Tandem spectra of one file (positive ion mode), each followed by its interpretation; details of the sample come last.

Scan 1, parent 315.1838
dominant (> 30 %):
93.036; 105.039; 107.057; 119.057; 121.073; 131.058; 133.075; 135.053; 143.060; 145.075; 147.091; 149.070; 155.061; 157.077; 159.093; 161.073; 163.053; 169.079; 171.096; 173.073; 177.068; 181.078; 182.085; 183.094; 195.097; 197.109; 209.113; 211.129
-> Fragments with one fitting formula: 155.061 C10H7N2+, 143.060 C9H7N2+. Eluted at 152 s.

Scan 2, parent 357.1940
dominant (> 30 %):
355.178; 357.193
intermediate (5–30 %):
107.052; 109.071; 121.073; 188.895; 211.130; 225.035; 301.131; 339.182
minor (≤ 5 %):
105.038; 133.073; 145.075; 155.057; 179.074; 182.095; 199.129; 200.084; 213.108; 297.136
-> Precursor loses H2O to 339.182, C4H8 to 301.131. Candidate ion formulas, none certain: C17H30N2O4P+ 0.44. Eluted at 130 s.

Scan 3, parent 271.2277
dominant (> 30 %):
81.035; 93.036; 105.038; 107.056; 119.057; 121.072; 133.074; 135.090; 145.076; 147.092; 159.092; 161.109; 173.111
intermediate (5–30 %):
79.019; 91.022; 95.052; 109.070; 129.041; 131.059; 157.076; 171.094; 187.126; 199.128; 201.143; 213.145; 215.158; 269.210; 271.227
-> Unassigned. Eluted at 11 s.

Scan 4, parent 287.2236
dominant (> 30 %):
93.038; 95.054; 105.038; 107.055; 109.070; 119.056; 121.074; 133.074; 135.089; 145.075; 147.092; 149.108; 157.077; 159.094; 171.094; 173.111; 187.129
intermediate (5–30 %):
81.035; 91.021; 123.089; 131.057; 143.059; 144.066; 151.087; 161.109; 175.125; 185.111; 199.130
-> Fragments with one fitting formula: 157.077 C10H9N2+, 149.108 C9H13N2+. Eluted at 114 s.

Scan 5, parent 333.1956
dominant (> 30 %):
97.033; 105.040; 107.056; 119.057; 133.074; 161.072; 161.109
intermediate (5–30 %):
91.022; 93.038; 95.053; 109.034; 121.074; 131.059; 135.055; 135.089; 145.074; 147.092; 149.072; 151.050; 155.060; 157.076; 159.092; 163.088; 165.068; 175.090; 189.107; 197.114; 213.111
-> Fragments with one fitting formula: 157.076 C10H9N2+. Eluted at 95 s.

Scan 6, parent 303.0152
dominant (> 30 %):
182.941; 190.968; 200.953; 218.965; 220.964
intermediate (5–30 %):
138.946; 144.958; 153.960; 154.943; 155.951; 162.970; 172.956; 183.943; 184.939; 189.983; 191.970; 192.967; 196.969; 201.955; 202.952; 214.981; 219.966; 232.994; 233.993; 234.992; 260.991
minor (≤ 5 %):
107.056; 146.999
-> Reads as inorganic or metal-containing ion. Eluted at 12 s.

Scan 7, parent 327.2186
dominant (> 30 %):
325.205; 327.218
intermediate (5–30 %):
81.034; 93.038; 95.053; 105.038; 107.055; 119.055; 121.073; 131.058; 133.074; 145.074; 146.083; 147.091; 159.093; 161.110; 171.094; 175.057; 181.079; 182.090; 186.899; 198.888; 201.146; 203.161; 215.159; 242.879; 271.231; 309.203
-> Fragments with one fitting formula: 81.034 C5H5O+. Eluted at 1 s.

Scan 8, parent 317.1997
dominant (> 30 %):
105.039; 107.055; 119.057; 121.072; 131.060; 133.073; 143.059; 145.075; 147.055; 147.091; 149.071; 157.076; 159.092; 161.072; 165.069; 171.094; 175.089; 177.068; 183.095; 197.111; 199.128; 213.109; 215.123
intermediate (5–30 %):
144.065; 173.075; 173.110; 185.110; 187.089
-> Fragments with one fitting formula: 157.076 C10H9N2+, 131.060 C8H7N2+. Eluted at 96 s.

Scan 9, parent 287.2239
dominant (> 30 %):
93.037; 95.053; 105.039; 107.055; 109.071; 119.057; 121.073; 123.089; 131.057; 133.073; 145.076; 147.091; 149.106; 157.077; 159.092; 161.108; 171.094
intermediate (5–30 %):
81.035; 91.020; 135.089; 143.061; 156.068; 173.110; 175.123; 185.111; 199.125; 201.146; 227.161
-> Fragments with one fitting formula: 145.076 C9H9N2+. Eluted at 46 s.

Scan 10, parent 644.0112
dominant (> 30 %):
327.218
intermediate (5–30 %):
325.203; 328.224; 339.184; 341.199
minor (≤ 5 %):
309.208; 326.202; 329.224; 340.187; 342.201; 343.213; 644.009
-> Reads as inorganic or metal-containing ion. This scan alone may not settle the call. Eluted at 7 s.

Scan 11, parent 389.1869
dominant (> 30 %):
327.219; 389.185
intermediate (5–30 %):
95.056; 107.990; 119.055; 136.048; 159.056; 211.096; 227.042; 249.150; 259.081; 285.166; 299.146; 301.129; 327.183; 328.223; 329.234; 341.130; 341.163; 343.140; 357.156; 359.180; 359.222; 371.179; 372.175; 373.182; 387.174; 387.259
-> Tentative composition C24H25N2O3+. This scan alone may not settle the call. Eluted at 55 s.

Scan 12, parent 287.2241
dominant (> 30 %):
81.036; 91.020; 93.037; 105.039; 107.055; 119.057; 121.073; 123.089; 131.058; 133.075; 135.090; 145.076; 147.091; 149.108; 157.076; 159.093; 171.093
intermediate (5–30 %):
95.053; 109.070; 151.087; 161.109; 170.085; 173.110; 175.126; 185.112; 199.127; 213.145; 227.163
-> Fragments with one fitting formula: 157.076 C10H9N2+, 149.108 C9H13N2+, 145.076 C9H9N2+. Eluted at 80 s.

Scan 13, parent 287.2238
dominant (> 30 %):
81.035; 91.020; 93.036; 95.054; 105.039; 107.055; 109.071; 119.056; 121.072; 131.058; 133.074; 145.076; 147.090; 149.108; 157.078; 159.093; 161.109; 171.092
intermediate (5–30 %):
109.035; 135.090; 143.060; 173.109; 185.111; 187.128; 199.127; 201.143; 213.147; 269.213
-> Precursor loses H2O to 269.213. Fragments with one fitting formula: 171.092 C11H11N2+, 149.108 C9H13N2+, 145.076 C9H9N2+, 143.060 C9H7N2+. Eluted at 5 s.

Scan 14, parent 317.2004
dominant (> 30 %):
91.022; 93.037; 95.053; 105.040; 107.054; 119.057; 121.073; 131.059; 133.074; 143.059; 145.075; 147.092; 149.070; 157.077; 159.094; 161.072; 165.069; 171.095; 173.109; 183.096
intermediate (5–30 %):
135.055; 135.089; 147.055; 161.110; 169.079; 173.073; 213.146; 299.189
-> Precursor loses H2O to 299.189. Fragments with one fitting formula: 145.075 C9H9N2+. Eluted at 60 s.

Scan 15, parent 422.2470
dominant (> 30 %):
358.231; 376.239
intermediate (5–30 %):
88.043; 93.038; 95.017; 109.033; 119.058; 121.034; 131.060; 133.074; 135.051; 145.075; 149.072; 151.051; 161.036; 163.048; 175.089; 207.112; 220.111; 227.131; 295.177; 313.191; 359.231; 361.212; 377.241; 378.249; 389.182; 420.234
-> Precursor loses CH2O2 + H2O to 358.231. Fragments with one fitting formula: 131.060 C8H7N2+. Eluted at 37 s.

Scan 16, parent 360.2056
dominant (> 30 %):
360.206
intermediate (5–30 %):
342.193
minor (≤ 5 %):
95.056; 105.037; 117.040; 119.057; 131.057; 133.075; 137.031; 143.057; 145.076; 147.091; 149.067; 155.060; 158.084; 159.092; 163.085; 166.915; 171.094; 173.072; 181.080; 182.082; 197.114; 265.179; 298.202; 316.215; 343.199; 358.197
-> Precursor loses CO2 to 316.215. Fragments with one fitting formula: 145.076 C9H9N2+. Candidate ion formulas, none certain: C16H31N3O4P+ 0.28. Eluted at 153 s.

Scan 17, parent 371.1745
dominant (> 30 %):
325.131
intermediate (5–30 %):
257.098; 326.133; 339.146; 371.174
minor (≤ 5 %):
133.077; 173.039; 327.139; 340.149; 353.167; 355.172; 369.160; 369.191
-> Candidate ion formulas, none certain: C15H31O8S+ 0.21. Eluted at 149 s.

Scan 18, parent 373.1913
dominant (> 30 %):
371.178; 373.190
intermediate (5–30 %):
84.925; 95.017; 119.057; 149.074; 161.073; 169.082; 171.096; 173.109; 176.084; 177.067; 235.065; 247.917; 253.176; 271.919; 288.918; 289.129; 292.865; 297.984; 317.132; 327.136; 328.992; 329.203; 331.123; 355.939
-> Tentative composition C24H25N2O2+. This ion alone may not settle the call. Eluted at 56 s.

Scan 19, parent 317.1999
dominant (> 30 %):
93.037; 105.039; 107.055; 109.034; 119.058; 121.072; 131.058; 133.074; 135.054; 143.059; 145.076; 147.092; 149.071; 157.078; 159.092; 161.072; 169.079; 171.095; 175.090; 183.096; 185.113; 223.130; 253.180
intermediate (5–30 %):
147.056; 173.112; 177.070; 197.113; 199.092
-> Fragments with one fitting formula: 145.076 C9H9N2+. Eluted at 135 s.

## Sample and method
Organism: Sarcophyton glaucum
MS platform: maXis
Extract: dichloromethane-methanol (1:1)
Latitude and longitude as deposited: 7.31 N, 134.23 E
Material: soft coral crude extract
Strain: S. glaucum clade D
Setting: Siaies Tunnel
Method: C18 reverse phase, ESI positive, maXis
Study: Sarcophyton coral samples from Palau
Keywords: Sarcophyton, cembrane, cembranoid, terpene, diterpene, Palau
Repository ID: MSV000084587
